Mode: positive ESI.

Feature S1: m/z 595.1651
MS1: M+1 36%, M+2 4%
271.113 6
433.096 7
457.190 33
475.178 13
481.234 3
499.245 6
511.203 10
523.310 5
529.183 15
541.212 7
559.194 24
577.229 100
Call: Tentative composition C27H31O15+. A better scan would help confirm this. Some main peaks are unassigned, so the spectrum may be mixed. Retention 37.1 min. Energy setting: 35.

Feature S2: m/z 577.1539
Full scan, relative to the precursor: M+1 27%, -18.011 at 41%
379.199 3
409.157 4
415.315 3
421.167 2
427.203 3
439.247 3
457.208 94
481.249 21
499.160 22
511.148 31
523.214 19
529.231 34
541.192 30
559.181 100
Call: Tentative composition C27H29O14+. This ion alone may not settle the call. Some main peaks are unassigned, so the spectrum may be mixed. Retention 36.8 min. Energy setting: 35.

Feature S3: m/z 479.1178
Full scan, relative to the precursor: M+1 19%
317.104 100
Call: Tentative composition C22H23O12+. Possibly formed in the source. Retention 36.5 min. Energy setting: 35.

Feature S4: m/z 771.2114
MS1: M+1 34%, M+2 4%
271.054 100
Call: Tentative composition C37H39O18+. A better scan would help confirm this. Retention 38.0 min. Energy setting: 35.
Candidates, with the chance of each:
CC(=O)OCC1OC(Oc2cc(O)c3c(=O)c(-c4ccc(O)cc4)coc3c2)C=CC1OC1OC(COC(C)=O)C(OC(C)=O)C(OC(C)=O)C1OC(C)=O as [M+H]+ 11%
Pelargonidin 3-(6''-ferulylglucoside)-5-glucoside, COc1cc(C=CC(=O)OCC2OC(Oc3cc4c(OC5OC(CO)C(O)C(O)C5O)cc(O)cc4[o+]c3-c3ccc(O)cc3)C(O)C(O)C2O)ccc1O as [M]+ 3%
COc1cc(C=CC(=O)OCC2OC(Oc3cc(O)cc4[o+]c(-c5ccc(O)cc5)c(OC5OC(CO)C(O)C(O)C5O)cc34)C(O)C(O)C2O)ccc1O as [M]+ 3%
other 83%

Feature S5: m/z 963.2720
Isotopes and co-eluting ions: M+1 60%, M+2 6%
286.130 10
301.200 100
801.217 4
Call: Tentative composition C44H51O24+. A better scan would help confirm this. Retention 35.7 min. Energy setting: 35.

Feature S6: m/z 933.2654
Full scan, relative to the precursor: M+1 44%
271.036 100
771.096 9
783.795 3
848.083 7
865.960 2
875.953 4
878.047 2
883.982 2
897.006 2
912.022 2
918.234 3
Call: Tentative composition C43H49O23+. A better scan would help confirm this. Some main peaks are unassigned, so the spectrum may be mixed. Retention 35.2 min. Energy setting: 35.

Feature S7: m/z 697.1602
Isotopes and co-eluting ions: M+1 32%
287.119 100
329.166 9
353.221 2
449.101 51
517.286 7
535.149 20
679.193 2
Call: Tentative composition C30H33O19+. A better scan would help confirm this. Some main peaks are unassigned, so the spectrum may be mixed. Retention 37.9 min. Energy setting: 35.

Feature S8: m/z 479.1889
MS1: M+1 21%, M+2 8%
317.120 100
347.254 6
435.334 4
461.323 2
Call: Tentative formulas, best first: C22H32NaO10+ (55% of fragment height). Retention 38.4 min. Energy setting: 35.

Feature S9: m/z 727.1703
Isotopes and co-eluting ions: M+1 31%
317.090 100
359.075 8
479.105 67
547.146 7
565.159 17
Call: Tentative formulas, best first: C35H37O13P2+ (97% of fragment height). Retention 38.4 min. Energy setting: 35.

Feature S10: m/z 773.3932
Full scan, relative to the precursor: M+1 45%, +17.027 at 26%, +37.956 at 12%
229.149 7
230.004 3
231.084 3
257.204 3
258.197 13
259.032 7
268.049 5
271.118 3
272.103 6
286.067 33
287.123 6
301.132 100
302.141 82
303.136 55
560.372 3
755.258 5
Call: Tentative composition C38H61O16+. A better scan would help confirm this. Some main peaks are unassigned, so the spectrum may be mixed. Retention 38.8 min. Energy setting: 35.

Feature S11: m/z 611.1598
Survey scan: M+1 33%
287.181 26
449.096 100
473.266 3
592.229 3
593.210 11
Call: Composition C27H31O16+; not identified further. A better scan would help confirm this. Retention 35.4 min. Energy setting: 35.

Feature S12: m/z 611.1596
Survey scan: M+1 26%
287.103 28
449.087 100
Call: Composition C27H31O16+; not identified further. A better scan would help confirm this. Retention 36.0 min. Energy setting: 35.
Peak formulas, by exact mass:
m/z 449.087 C24H17O9+ (C3H14O7 lost)

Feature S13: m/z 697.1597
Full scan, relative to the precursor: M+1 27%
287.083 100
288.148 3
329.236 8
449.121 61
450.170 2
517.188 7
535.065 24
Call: Composition C30H33O19+; not identified further. A better scan would help confirm this. Retention 37.4 min. Energy setting: 35.

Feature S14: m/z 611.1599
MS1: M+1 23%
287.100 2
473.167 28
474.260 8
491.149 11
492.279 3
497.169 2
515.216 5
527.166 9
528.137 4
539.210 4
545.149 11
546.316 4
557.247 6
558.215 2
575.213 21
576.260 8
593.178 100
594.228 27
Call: Tentative composition C27H31O16+. A better scan would help confirm this. Some main peaks are unassigned, so the spectrum may be mixed. Retention 34.9 min. Energy setting: 35.

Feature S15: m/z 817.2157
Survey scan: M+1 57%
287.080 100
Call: Tentative composition C38H41O20+. A better scan would help confirm this. Some main peaks are unassigned, so the spectrum may be mixed. Retention 36.2 min. Energy setting: 35.

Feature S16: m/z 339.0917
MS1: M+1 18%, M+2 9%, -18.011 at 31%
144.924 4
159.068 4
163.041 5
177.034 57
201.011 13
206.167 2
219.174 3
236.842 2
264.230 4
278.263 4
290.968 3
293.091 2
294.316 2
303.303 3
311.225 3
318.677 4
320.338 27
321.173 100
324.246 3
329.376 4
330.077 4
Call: Tentative composition C12H19O11+. Some main peaks are unassigned, so the spectrum may be mixed. Retention 35.0 min. Energy setting: 35.

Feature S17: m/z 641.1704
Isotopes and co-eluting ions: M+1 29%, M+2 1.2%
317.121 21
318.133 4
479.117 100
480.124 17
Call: Tentative composition C28H33O17+. A better scan would help confirm this. Retention 37.0 min. Energy setting: 35.
Candidates, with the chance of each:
Petunidin 3,5-O-diglucoside, COc1cc(-c2[o+]c3cc(O)cc(OC4OC(CO)C(O)C(O)C4O)c3cc2OC2OC(CO)C(O)C(O)C2O)cc(O)c1O as [M]+ 7%
COc1cc(-c2oc3cc(O)cc(O)c3c(=O)c2OC2OC(CO)C(O)C(O)C2O)ccc1OC1OC(O)C(O)C(O)C1CO as [M+H]+ 4%
other 89%
Peak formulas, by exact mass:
m/z 479.117 C22H23O12+ (C6H10O5 lost)

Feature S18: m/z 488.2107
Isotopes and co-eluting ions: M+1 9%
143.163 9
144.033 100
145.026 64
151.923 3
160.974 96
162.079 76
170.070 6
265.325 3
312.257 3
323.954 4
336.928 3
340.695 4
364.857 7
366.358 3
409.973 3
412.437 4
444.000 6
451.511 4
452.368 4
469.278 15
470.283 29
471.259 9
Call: Tentative formulas, best first: C18H40N3O6P2S+ (53% of fragment height). Retention 35.9 min. Energy setting: 35.

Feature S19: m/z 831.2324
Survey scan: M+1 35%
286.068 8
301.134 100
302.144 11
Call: Tentative composition C39H43O20+. A better scan would help confirm this. Some main peaks are unassigned, so the spectrum may be mixed. Retention 37.7 min. Energy setting: 35.

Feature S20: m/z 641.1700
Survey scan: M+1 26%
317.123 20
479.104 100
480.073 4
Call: Tentative composition C28H33O17+. A better scan would help confirm this. Retention 36.4 min. Energy setting: 35.
Peak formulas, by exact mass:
m/z 479.104 C18H23O15+ (C10H10O2 lost)
m/z 317.123 C14H21O8+

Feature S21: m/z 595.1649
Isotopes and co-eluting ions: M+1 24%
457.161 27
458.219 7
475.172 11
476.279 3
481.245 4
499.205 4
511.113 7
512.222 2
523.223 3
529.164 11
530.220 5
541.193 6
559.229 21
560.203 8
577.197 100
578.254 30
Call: Tentative composition C27H31O15+. A better scan would help confirm this. Some main peaks are unassigned, so the spectrum may be mixed. Retention 36.6 min. Energy setting: 35.

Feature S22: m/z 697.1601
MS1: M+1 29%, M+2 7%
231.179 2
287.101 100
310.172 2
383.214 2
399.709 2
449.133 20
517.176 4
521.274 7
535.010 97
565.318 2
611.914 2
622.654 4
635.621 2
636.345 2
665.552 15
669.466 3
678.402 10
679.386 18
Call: Tentative composition C30H33O19+. A better scan would help confirm this. Some main peaks are unassigned, so the spectrum may be mixed. Retention 38.7 min. Energy setting: 35.

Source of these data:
Listed for the study as a whole: Petroselinum crispum, blank sample
Acquired on: LTQ-FT (Thermo Fisher Scientific)
Sample: treatment: cultivation shelf grown; organism: Petroselinum crispum; cultivar: Paramount; tissue: shoot
Dataset: LC-MS analysis of parsley
